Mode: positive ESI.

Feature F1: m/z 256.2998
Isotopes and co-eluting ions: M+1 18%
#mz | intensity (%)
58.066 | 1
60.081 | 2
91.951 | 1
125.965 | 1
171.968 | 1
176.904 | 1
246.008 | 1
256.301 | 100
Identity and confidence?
Composition C17H38N+; not identified further. A better scan would help confirm this. RT = 28.6 min Collision energy 27.5.

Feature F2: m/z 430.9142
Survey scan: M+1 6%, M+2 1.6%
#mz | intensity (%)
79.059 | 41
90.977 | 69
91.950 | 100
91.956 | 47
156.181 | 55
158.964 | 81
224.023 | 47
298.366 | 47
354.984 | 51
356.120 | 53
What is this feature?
Reads as salt cluster ion (C6O6F9Na4+). A better scan would help confirm this. (p = 0.92). RT = 28.7 min Collision energy 27.5.

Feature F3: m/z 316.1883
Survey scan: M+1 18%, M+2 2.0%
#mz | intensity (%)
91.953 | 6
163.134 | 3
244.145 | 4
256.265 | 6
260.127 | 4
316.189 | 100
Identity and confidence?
Best ion formula, uncertain: C17H27NNaO3+. A better scan would help confirm this. RT = 28.8 min Collision energy 27.5.

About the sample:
Species: Mus musculus
Mass spectrometer: Thermo Q Exactive Orbitrap
Run details: material: blood plasma; treatment: vehicle; medium: control diet; diet: ctrl; chromatography: Reversed phase; Thermo Acclaim C30 (150 x 2.1mm,3um); sample source: Plasma
Dataset: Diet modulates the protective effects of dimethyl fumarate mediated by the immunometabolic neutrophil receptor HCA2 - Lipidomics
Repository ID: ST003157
